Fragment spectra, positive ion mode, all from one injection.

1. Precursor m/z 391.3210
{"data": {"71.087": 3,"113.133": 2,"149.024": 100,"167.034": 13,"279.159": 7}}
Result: Ion C25H43O3+, likely [M+H]+ of C25H42O3; structure open. Retention time: 15.7 min.

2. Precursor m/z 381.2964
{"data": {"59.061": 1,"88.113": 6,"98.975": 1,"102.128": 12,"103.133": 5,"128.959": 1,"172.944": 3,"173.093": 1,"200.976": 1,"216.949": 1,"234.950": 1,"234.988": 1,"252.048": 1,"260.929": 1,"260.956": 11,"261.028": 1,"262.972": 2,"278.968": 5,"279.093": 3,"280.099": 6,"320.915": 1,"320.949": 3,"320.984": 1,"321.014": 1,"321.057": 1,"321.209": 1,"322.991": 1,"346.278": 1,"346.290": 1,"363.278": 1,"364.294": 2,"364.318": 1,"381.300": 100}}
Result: Small ions: 102.128 C6H16N+, 88.113 C5H14N+. Retention time: 16.0 min.

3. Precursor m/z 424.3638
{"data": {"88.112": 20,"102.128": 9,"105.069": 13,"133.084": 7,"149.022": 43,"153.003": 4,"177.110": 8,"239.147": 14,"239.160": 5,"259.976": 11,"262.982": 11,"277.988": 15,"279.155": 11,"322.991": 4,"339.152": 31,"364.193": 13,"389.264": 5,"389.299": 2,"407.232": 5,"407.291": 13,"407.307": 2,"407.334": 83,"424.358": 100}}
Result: Small ions: 102.128 C6H16N+, 88.112 C5H14N+. Retention time: 16.3 min.

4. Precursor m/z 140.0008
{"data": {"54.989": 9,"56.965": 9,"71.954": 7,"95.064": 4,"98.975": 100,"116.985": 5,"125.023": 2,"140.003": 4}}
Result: Reads as inorganic or metal-containing ion. Retention time: 18.1 min.

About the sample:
Organism: Rattus norvegicus
Method: reversed phase LC-QTOF
Feeding state: Fed
Time: 52 weeks of diet
Treatment: ad libitum feeding
Genotype: low capacity runner
Material: plasma
Dataset: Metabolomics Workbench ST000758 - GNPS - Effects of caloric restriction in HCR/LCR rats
